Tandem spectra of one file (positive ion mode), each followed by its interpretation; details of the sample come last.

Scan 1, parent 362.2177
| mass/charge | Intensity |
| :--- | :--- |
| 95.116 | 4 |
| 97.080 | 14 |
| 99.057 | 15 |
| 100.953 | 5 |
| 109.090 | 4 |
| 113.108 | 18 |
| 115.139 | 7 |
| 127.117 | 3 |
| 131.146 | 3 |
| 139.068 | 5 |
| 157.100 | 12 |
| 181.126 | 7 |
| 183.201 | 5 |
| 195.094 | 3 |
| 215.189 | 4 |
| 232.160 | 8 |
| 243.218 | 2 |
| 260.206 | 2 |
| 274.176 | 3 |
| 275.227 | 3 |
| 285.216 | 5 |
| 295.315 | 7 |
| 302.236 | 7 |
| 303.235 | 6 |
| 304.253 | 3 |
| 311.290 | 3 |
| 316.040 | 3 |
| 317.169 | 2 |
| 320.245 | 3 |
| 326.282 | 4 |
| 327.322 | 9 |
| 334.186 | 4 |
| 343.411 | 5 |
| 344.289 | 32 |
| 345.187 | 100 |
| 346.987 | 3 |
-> The ion is C17H32NO7+. A better scan would help confirm this. Eluted at 8.6 min.

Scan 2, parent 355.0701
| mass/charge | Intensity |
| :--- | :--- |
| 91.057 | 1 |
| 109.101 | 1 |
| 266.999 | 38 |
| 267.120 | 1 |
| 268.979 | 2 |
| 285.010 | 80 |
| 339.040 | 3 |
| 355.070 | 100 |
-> Likely siloxane background ion. Eluted at 8.8 min.

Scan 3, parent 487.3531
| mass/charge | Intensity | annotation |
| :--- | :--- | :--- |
| 346.343 | 24 |  |
| 426.239 | 3 |  |
| 469.318 | 100 | C29H43NO4+• |
| 470.324 | 2 |  |
-> Best ion formula, uncertain: C29H47N2O4+. A better scan would help confirm this. Eluted at 8.2 min.

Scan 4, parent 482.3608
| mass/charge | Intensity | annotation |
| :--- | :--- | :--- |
| 104.107 | 100 | C5H14NO+ |
| 125.000 | 4 |  |
| 184.074 | 20 | C5H15NO4P+ |
| 482.360 | 55 | precursor |
-> Likely the lipid LPC O-16:0 (C24H52NO6P, [M+H]+). Eluted at 8.3 min.

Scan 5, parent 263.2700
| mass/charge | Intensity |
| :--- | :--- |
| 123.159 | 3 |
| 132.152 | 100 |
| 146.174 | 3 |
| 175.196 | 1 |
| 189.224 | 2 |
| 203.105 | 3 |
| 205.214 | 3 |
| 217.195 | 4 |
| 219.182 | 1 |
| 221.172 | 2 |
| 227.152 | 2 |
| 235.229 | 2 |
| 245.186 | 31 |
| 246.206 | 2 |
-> Best ion formula, uncertain: C14H35N2O2+. A better scan would help confirm this. Some main peaks are unassigned, so the spectrum may be mixed. Eluted at 8.3 min.

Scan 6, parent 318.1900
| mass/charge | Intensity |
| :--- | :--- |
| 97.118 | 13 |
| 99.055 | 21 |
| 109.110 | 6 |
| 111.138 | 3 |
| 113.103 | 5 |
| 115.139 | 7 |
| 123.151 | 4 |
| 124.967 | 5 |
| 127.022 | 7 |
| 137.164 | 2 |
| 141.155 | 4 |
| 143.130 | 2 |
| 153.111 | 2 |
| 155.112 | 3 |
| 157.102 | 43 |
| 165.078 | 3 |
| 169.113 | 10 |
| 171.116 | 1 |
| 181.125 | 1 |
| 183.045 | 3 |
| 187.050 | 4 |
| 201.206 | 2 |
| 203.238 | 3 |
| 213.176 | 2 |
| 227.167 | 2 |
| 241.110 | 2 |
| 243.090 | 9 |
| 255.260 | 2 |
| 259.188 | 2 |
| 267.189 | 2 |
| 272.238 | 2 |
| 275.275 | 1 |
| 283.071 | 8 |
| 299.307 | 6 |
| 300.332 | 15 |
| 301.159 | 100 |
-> Best ion formula, uncertain: C15H28NO6+. A better scan would help confirm this. Eluted at 8.4 min.

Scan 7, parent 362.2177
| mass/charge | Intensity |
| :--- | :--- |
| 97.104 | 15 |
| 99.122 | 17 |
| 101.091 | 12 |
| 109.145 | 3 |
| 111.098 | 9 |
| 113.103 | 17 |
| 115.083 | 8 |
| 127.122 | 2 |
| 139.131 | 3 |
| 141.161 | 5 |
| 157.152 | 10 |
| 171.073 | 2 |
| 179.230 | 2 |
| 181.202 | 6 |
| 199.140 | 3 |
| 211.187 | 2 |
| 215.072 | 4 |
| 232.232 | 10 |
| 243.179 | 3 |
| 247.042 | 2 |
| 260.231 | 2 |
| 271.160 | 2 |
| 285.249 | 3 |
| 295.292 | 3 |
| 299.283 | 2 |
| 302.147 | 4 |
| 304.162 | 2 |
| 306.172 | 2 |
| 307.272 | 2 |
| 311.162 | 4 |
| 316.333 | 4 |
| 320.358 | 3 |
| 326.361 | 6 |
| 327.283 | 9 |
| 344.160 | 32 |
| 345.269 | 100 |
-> The ion is C17H32NO7+. A better scan would help confirm this. Eluted at 8.1 min.

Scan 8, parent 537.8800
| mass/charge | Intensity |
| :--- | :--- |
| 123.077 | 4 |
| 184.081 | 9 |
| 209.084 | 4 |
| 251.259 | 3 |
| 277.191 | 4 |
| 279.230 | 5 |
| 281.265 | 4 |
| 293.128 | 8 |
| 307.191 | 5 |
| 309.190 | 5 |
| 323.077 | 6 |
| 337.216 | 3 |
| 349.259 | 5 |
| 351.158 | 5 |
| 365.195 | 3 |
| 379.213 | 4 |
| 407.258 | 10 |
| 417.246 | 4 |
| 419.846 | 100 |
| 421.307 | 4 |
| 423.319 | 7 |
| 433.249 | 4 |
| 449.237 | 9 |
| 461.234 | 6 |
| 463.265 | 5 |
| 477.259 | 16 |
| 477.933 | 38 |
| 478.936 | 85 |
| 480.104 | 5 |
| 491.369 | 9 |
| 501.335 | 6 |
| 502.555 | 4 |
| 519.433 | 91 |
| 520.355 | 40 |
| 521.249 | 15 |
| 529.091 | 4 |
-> Likely inorganic or metal-containing ion. A better scan would help confirm this. Eluted at 8.6 min.

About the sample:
Source: Homo sapiens
Instrument: LTQ Velos ETD
Clinical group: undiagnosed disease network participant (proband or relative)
Method: LC-MS/MS lipidomics, positive mode
Material: blood plasma
Project: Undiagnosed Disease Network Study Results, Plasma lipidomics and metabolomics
